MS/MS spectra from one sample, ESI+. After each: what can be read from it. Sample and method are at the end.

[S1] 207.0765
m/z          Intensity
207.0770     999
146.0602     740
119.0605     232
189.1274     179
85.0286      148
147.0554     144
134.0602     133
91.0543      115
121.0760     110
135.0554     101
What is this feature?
Likely formula C10H10N2O3 ([M+H]+, ion C10H11N2O3+). Confidence 0.86. Elutes at 5.2 min.
Fragment ions: 85.0286 C4H5O2+; 91.0543 C7H7+; 119.0605 C7H7N2+; 121.0760 C7H9N2+; 134.0602 C8H8NO+; 135.0554 C7H7N2O+; 146.0602 C9H8NO+; 147.0554 C8H7N2O+; 207.0770 C10H11N2O3+ precursor

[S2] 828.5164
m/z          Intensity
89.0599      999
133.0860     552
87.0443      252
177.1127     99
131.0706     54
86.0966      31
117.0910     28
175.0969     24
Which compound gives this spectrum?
[M+NH4]+ of C36H74O19, probably OCCOCCOCCOCCOCCOCCOCCOCCOCCOCCOCCOCCOCCOCCOCCOCCOCCOCCO. Class: Organooxygen compounds. Confidence 0.70. Elutes at 5.3 min.
Fragment ions: 87.0443 C4H7O2+; 89.0599 C4H9O2+; 131.0706 C6H11O3+; 133.0860 C6H13O3+; 177.1127 C8H17O4+
Candidates for C36H74O19 [M+NH4]+, with the chance of each: 0.70 OCCOCCOCCOCCOCCOCCOCCOCCOCCOCCOCCOCCOCCOCCOCCOCCOCCOCCO; 0.30 not listed

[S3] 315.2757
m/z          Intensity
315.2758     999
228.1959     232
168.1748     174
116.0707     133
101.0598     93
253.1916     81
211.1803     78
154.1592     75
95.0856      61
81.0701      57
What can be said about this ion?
Small ions: 168.1748 C11H22N+, 154.1592 C10H20N+, 116.0707 C5H10NO2+, 101.0598 C5H9O2+, 95.0856 C7H11+, 81.0701 C6H9+. Ranked ion formulas (unconfirmed): C16H35N4O2+ (score 0.21, explains 70%). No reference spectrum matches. Elutes at 5.4 min.

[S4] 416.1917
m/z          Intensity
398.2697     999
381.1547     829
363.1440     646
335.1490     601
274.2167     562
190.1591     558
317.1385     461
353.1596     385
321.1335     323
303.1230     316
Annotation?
Ion formula C19H30NO9+; adduct and structure open. Confidence 0.99. Elutes at 5.4 min.
Fragment ions: 190.1591 C13H20N+; 303.1230 C17H19O5+; 317.1385 C18H21O5+; 321.1335 C17H21O6+; 335.1490 C18H23O6+; 353.1596 C18H25O7+; 363.1440 C19H23O7+; 381.1547 C19H25O8+

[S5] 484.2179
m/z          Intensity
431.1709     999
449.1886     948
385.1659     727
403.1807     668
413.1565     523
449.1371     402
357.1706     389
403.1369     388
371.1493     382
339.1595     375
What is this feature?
Likely formula C23H30O10 ([M+NH4]+, ion C23H34NO10+). Confidence 0.88. Elutes at 5.4 min.
Fragment ions: 339.1595 C21H23O4+; 357.1706 C21H25O5+; 371.1493 C21H23O6+; 385.1659 C22H25O6+; 431.1709 C23H27O8+

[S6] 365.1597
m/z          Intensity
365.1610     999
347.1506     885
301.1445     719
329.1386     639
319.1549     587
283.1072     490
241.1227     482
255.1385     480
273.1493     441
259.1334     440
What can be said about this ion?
Likely formula C19H24O7 ([M+H]+, ion C19H25O7+). Confidence 0.92. Elutes at 5.4 min.
Fragment ions: 241.1227 C16H17O2+; 255.1385 C17H19O2+; 259.1334 C16H19O3+; 273.1493 C17H21O3+; 301.1445 C18H21O4+; 319.1549 C18H23O5+; 329.1386 C19H21O5+; 365.1610 C19H25O7+ precursor

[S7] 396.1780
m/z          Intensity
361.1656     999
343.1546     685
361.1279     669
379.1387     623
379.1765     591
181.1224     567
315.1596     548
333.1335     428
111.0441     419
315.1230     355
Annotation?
Small ions: 111.0441 C6H7O2+. Ranked ion formulas (unconfirmed): C16H31NO8P+ (score 0.34, explains 100%); C21H27NNaO5+ (score 0.14, explains 100%). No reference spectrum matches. Elutes at 5.5 min.

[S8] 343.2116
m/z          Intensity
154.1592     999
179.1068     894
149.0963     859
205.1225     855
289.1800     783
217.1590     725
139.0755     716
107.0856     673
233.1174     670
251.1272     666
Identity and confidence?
Likely formula C18H30O6 ([M+H]+, ion C18H31O6+). Confidence 0.89. Elutes at 5.5 min.
Fragment ions: 107.0856 C8H11+; 139.0755 C8H11O2+; 149.0963 C10H13O+; 179.1068 C11H15O2+; 217.1590 C15H21O+; 289.1800 C18H25O3+

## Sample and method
Source given for the study: environmental samples
MS platform: Q Exactive
Preparation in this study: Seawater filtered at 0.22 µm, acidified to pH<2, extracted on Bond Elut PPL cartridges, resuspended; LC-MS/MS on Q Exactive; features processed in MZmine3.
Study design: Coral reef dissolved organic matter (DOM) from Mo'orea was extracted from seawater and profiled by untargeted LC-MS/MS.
Material: seawater DOM (PPL extract)
Method: Q Exactive LC-MS/MS, PPL extract
Setting: coral reef, Mo'orea
Title: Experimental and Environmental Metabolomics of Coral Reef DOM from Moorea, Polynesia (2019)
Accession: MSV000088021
